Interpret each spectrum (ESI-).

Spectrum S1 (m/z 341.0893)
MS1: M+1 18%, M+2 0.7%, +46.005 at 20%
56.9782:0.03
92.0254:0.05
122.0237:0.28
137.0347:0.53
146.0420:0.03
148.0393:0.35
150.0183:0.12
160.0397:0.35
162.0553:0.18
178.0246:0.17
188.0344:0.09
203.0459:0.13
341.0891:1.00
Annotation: Best ion formula, uncertain: C16H13N4O5-. (p = 0.73). Elutes at 366 s.

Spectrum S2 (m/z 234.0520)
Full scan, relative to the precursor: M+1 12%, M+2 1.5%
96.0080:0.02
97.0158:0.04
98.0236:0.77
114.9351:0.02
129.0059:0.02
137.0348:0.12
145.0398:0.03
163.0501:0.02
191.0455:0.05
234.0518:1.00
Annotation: Best ion formula, uncertain: C10H8N3O4-. (p = 0.51). Elutes at 449 s.

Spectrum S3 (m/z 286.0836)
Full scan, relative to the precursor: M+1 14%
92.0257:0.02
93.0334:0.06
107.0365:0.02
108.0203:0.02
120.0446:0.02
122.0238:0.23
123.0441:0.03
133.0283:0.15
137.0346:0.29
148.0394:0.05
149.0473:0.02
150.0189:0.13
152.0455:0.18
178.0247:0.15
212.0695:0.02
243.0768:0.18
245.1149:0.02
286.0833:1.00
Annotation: Precursor loses HNCO to 243.0768. Small ions: 152.0455 C6H6N3O2-, 148.0394 C8H6NO2-, 120.0446 C7H6NO-, 108.0203 C4H2N3O-. Elutes at 460 s.

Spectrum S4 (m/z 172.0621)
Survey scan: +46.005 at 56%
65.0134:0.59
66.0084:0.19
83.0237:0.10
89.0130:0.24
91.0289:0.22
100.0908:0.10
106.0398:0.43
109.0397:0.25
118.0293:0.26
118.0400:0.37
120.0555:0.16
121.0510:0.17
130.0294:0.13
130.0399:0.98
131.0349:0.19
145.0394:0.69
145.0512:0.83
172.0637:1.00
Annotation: Precursor loses HCN to 145.0512, 3 H2O to 118.0293. Small ions: 145.0512 C7H5N4-, 131.0349 C5H7O4-. Elutes at 503 s.

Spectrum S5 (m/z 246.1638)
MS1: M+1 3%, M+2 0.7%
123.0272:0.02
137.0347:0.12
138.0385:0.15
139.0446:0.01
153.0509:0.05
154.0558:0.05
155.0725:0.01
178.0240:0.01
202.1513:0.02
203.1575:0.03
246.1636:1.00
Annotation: Precursor loses HNCO to 203.1575. Elutes at 569 s.

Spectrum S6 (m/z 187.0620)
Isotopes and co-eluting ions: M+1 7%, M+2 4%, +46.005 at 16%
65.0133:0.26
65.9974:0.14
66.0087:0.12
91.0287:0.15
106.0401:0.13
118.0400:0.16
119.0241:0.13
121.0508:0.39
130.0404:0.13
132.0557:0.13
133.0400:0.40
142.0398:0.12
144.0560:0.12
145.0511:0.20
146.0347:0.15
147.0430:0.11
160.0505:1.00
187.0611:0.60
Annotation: Precursor loses HCN to 160.0505, C2H2O to 145.0511, HNCO to 144.0560, CH3NO to 142.0398. Best ion formula, uncertain: C9H7N4O-. Possibly formed in the source. (p = 0.81). Elutes at 604 s.

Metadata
Source: Homo sapiens
Instrument: Thermo Q Exactive HF hybrid Orbitrap
Method: reversed phase C18, negative mode, targeted PRM, derivatized SCFA
Clinical group: no peanut allergy
Time: infancy
Material: stool
Run details: chromatography: Reversed phase; Acquity BEH C18 (150 x 2mm, 1.7um); treatment: control_infant
Data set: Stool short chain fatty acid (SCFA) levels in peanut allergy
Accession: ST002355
